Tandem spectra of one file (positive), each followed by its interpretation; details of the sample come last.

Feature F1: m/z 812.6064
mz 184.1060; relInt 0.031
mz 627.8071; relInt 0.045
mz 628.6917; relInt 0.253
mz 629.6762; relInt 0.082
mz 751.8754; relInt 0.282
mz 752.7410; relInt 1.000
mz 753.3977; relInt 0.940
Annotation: Ion formula probably C44H86NNaO8P+. What was isolated is the M+2 isotope of that ion. Retention time: 22.3 min.

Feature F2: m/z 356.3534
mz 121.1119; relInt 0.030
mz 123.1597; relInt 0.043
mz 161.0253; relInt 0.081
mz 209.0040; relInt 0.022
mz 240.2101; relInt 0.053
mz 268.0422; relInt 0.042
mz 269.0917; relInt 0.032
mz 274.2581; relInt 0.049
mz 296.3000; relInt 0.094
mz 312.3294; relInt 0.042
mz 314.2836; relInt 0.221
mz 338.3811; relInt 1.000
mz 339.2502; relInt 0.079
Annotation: Composition C22H46NO2+; not identified further. Much of the strong signal is not assigned to this ion. Retention time: 22.4 min.

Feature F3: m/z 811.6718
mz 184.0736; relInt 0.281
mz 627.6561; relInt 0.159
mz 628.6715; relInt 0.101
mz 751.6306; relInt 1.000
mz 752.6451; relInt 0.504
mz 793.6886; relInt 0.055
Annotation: Composition C47H92N2O6P+; not identified further. This scan alone may not settle the call. Retention time: 22.5 min.

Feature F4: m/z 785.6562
mz 184.0644; relInt 1.000; id C11H8N2O+•
mz 644.6829; relInt 0.035
mz 724.6631; relInt 0.020
mz 725.6381; relInt 0.153; id C43H86N2O4P+ (loss of C2H4O2)
mz 726.7025; relInt 0.061
mz 741.5916; relInt 0.021
mz 742.5279; relInt 0.028
mz 767.6973; relInt 0.161
Annotation: Likely the lipid SM 40:2;O2 (C45H89N2O6P, [M+H]+). Confidence 0.81. Retention time: 22.5 min.

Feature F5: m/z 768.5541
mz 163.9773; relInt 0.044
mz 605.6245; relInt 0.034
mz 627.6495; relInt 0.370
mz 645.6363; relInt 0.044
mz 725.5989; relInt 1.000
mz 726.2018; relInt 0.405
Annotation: Composition C41H80NNaO8P+; not identified further. This scan alone may not settle the call. Much of the strong signal is not assigned to this ion. Retention time: 22.5 min.

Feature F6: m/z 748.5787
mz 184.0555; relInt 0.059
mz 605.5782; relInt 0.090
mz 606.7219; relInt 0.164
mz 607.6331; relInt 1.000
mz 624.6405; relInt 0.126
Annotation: Ion formula probably C41H81NO8P+. What was isolated is the M+2 isotope of that ion. Retention time: 22.5 min.

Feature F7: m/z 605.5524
mz 135.0708; relInt 0.104
mz 137.0849; relInt 0.059
mz 149.0980; relInt 0.070
mz 151.1123; relInt 0.070; id C10H15O+
mz 153.0659; relInt 0.041
mz 163.1101; relInt 0.045
mz 165.1240; relInt 0.055
mz 247.2534; relInt 0.217
mz 249.2628; relInt 0.082
mz 265.2542; relInt 1.000; id C18H33O+
mz 267.2186; relInt 0.345
mz 321.2708; relInt 0.140
mz 323.3250; relInt 0.035
mz 531.5415; relInt 0.141
Annotation: Ion formula probably C39H73O4+. Confidence 0.79. Retention time: 22.5 min.

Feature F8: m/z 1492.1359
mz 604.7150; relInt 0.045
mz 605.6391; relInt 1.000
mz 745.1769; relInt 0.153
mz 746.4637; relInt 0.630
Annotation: Composition C82H161N2O16P2+; not identified further. Another ion of the same compound would help confirm this. Much of the strong signal is not assigned to this ion. Retention time: 22.5 min.

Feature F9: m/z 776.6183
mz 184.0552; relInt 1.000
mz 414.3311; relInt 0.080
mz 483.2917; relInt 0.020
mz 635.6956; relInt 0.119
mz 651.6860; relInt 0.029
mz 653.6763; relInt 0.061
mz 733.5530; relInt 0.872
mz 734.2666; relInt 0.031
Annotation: Ion formula probably C43H87NO8P+. Much of the strong signal is not assigned to this ion. Retention time: 22.6 min.

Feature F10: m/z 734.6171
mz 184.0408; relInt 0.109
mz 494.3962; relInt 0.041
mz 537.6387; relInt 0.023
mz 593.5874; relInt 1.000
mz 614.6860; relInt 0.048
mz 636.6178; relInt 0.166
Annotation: No confident formula. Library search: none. Retention time: 22.7 min.

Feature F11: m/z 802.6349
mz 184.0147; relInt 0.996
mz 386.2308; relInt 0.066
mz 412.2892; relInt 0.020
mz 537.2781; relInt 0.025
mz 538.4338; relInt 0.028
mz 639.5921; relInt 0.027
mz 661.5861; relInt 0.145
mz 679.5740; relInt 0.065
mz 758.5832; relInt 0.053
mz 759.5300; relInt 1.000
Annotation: Ion formula probably C45H89NO8P+. This scan alone may not settle the call. Retention time: 22.7 min.

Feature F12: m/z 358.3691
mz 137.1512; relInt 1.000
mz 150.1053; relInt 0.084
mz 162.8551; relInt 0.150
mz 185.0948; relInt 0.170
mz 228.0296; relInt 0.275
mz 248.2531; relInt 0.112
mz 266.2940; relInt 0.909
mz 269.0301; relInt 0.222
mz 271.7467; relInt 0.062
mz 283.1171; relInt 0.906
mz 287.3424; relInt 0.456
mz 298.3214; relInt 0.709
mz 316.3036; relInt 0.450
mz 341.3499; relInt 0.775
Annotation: Ion formula probably C22H48NO2+. Retention time: 22.7 min.

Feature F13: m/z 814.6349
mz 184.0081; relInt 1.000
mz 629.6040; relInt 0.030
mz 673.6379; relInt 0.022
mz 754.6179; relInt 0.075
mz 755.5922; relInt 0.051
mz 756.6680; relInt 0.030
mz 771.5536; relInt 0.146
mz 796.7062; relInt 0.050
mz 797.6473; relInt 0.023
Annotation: Ion formula probably C46H89NO8P+. This scan alone may not settle the call. Confidence 0.75. Retention time: 22.8 min.

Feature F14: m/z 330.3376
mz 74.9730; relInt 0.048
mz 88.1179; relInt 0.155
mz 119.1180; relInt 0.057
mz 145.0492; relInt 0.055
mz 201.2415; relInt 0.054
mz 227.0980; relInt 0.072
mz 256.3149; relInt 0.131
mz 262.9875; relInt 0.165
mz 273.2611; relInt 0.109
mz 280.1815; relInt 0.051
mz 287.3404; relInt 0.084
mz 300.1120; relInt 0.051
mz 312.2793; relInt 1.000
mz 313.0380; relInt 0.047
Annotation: Ion formula probably C20H44NO2+. Much of the strong signal is not assigned to this ion. Retention time: 22.8 min.

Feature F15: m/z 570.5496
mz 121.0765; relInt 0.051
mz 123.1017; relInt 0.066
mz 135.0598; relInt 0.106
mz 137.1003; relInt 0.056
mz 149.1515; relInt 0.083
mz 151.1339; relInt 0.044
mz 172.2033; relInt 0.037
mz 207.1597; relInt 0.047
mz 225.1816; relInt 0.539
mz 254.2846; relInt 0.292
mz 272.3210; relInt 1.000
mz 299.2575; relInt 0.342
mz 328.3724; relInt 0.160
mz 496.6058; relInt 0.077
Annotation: Ion formula probably C35H72NO4+. This scan alone may not settle the call. Much of the strong signal is not assigned to this ion. Retention time: 22.8 min.

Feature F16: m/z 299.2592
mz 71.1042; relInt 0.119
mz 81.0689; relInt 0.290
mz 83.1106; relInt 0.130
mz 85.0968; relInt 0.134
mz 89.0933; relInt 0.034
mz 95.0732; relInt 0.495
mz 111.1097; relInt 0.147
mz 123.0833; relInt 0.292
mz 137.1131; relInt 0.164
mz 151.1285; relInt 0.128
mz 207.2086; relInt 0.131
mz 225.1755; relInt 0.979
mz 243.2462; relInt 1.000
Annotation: Composition C18H35O3+; not identified further. This scan alone may not settle the call. Much of the strong signal is not assigned to this ion. Retention time: 22.9 min.

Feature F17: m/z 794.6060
mz 95.0859; relInt 0.056; id C7H11+
mz 109.1016; relInt 0.040; id C8H13+
mz 120.9666; relInt 0.045
mz 121.1016; relInt 0.043; id C9H13+
mz 146.9824; relInt 1.000; id C2H5NaO4P+
mz 164.0090; relInt 0.077; id C2H8NNaO4P+
mz 279.2694; relInt 0.172; id C19H35O+
mz 307.3008; relInt 0.127; id C21H39O+
mz 589.5578; relInt 0.189
mz 611.5397; relInt 0.164
mz 631.5688; relInt 0.059
mz 653.5507; relInt 0.080
mz 735.5331; relInt 0.785; id C41H77NaO7P+ (loss of C3H9N)
mz 794.6063; relInt 0.115; id C44H86NNaO7P+ precursor
Annotation: A weak lead: PC O-36:2, C44H86NO7P, [M+Na]+. Confidence 0.64. Retention time: 22.9 min.

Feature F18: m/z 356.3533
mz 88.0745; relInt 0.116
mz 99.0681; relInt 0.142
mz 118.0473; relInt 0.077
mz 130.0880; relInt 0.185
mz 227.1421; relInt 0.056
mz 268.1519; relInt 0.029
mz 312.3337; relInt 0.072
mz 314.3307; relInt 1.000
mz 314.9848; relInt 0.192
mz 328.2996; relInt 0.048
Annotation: Likely formula C22H45NO2 ([M+H]+, ion C22H46NO2+). Much of the strong signal is not assigned to this ion. Retention time: 22.9 min.

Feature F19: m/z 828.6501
mz 184.0030; relInt 1.000
mz 564.4614; relInt 0.021
mz 686.6232; relInt 0.035
mz 767.7306; relInt 0.030
mz 768.6023; relInt 0.135; id C45H85O7P+•
mz 769.6297; relInt 0.056
mz 770.6904; relInt 0.022
mz 784.5739; relInt 0.235
mz 785.5635; relInt 0.135
Annotation: Ion formula probably C47H91NO8P+. Confidence 0.51. Retention time: 22.9 min.

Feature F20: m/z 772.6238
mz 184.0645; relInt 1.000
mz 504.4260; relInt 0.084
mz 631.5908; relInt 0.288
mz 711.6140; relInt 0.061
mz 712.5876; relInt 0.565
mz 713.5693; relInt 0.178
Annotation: Ion formula probably C44H87NO7P+. This scan alone may not settle the call. Retention time: 23.0 min.

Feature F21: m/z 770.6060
mz 146.9826; relInt 0.258; id C2H5NaO4P+
mz 565.5587; relInt 0.381; id C37H73O3+
mz 587.5406; relInt 0.118
mz 711.5339; relInt 1.000; id C39H77NaO7P+ (loss of C3H9N)
mz 712.5363; relInt 0.037
mz 770.6077; relInt 0.261; id C42H86NNaO7P+ precursor
Annotation: Likely formula C42H86NO7P ([M+Na]+, ion C42H86NNaO7P+). Class: Glycerophospholipids. Confidence 0.87. Retention time: 23.0 min.

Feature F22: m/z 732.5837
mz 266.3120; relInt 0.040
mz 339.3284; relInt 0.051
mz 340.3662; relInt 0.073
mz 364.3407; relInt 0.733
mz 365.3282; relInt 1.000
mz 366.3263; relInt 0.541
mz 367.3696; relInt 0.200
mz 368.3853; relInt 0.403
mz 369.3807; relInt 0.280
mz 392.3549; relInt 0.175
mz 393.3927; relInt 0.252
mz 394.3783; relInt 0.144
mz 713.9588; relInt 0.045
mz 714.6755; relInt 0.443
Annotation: Ion formula probably C41H81NO7P+. What was isolated is the M+2 isotope of that ion. Retention time: 23.1 min.

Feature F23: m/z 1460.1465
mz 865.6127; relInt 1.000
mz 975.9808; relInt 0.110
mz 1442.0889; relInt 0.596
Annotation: Ion formula probably C82H161N2O14P2+. Another ion of the same compound would help confirm this. Retention time: 23.2 min.

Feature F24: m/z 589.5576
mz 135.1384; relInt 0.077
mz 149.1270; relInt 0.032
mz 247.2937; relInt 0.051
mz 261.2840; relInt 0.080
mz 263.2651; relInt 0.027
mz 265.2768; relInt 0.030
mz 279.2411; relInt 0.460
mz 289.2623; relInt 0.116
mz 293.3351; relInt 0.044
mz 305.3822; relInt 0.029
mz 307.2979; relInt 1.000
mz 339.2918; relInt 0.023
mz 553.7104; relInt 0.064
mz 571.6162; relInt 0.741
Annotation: Ion formula probably C39H73O3+. This scan alone may not settle the call. Much of the strong signal is not assigned to this ion. Retention time: 23.2 min.

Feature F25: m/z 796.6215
mz 146.9825; relInt 0.534; id C2H5NaO4P+
mz 184.0742; relInt 0.023
mz 591.5740; relInt 0.446; id C39H75O3+
mz 613.5560; relInt 0.245
mz 737.5490; relInt 1.000; id C41H79NaO7P+ (loss of C3H9N)
Annotation: Ion formula probably C44H88NNaO7P+. Class: Glycerophospholipids. Confidence 0.80. Retention time: 23.2 min.

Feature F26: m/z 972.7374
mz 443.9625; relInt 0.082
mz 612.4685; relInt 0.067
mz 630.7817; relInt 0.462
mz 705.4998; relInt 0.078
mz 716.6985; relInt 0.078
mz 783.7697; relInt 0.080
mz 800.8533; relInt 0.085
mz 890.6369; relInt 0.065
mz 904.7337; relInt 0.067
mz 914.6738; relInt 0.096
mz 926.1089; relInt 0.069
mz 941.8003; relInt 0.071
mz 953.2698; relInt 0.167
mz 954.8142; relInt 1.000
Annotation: Ion formula probably C54H102NO13+. This scan alone may not settle the call. Retention time: 23.2 min.

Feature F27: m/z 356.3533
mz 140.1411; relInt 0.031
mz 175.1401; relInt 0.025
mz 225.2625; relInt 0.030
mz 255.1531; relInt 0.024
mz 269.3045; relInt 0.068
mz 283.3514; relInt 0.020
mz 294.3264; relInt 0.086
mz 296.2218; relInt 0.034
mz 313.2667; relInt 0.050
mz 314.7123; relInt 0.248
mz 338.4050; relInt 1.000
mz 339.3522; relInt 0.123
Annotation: Composition C22H46NO2+; not identified further. Much of the strong signal is not assigned to this ion. Retention time: 23.2 min.

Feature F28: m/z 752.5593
mz 95.0860; relInt 0.099; id C7H11+
mz 97.1017; relInt 0.088; id C7H13+
mz 120.9668; relInt 0.583
mz 121.1018; relInt 0.096; id C9H13+
mz 135.1176; relInt 0.090; id C10H15+
mz 145.9986; relInt 0.119; id C2H6NNaO3P+
mz 164.0092; relInt 0.970; id C2H8NNaO4P+
mz 279.2696; relInt 0.074; id C19H35O+
mz 307.3012; relInt 0.326; id C21H39O+
mz 441.2400; relInt 0.259; id C21H39NaO6P+
mz 589.5586; relInt 0.333; id C39H73O3+ (loss of C2H7NNaO4P)
mz 611.5407; relInt 0.253; id C39H72NaO3+ (loss of C2H8NO4P)
mz 709.5182; relInt 1.000; id C39H75NaO7P+ (loss of C2H5N)
mz 752.5597; relInt 0.141; id C41H80NNaO7P+ precursor
Annotation: Likely formula C41H80NO7P ([M+Na]+, ion C41H80NNaO7P+). This scan alone may not settle the call. Confidence 0.76. Retention time: 23.3 min.

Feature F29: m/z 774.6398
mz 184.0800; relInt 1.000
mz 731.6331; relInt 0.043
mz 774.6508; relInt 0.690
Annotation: Ion formula probably C44H89NO7P+. This scan alone may not settle the call. Retention time: 23.3 min.

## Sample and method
Source: Homo sapiens
Instrument: LTQ Orbitrap Velos
Treatment: empty vector control (PLVX)
Strain: HEK293T
Time: 48 h
Material: cells
Data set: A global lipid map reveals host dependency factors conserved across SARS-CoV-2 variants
